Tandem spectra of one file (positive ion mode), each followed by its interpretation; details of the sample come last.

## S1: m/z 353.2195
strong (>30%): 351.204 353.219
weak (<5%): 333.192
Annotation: Ranked ion formulas (unconfirmed): C17H29N4O4+ (score 0.78, explains 70%). The first would be C17H28N4O4 as [M+H]+. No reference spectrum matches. RT = 3.7 min

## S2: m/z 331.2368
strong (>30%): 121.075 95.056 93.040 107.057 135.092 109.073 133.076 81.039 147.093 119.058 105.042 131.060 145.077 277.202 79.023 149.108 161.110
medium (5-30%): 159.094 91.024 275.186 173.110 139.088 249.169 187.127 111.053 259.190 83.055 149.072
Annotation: Fragments with one fitting formula: 135.092 C8H11N2+, 133.076 C8H9N2+, 131.060 C8H7N2+. No formula scored well. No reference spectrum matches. RT = 3.7 min

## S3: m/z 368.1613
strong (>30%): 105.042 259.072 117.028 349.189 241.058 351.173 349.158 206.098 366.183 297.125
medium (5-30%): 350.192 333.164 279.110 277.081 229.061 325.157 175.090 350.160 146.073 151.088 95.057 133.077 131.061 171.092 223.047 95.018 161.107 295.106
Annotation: Ion C20H22N3O4+, likely [M+H]+ of C20H21N3O4; structure open. RT = 3.7 min

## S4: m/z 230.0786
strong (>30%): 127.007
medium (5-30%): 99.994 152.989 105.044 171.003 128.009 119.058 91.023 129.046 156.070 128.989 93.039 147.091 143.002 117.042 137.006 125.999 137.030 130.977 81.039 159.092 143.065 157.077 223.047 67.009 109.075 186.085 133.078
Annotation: Fragments with one fitting formula: 109.075 C6H9N2+. No formula scored well. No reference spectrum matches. RT = 3.9 min

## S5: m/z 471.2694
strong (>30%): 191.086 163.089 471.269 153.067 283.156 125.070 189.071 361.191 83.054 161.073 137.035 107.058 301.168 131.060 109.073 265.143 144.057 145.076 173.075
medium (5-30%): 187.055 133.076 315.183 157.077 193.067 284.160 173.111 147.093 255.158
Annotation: Fragments with one fitting formula: 145.076 C9H9N2+, 133.076 C8H9N2+, 131.060 C8H7N2+. No formula scored well. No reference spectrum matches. RT = 4.1 min

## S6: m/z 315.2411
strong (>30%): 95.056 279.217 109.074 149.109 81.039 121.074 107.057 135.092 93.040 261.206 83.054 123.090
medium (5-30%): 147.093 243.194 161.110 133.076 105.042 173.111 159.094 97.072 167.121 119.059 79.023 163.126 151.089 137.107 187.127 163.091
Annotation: Fragments with one fitting formula: 137.107 C8H13N2+. No formula scored well. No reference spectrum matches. RT = 4.4 min

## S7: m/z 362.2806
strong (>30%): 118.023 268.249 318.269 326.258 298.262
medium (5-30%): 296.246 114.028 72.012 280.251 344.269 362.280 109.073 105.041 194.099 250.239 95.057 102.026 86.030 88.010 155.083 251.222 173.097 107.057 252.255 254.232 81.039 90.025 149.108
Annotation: Mass differences fit H2O to 344.269, 2 H2O to 326.258. No formula scored well. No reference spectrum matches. RT = 4.5 min

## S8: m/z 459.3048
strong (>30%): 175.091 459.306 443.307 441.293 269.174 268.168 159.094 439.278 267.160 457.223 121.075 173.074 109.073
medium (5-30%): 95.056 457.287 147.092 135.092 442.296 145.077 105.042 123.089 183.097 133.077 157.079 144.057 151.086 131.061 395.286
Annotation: Mass differences fit H2O to 441.293. Fragments with one fitting formula: 135.092 C8H11N2+, 131.061 C8H7N2+. No formula scored well. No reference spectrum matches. RT = 4.5 min

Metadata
Organism listed for the study: Several mushrooms species
Mass spectrometer: impact HD
Material: mushroom fruiting body tissue
Setting: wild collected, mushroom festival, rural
Extract: methanol
Data set: Mount Pisgah Mushrooms 2019 Samples
Keywords: Mushrooms, Mount Pisgah
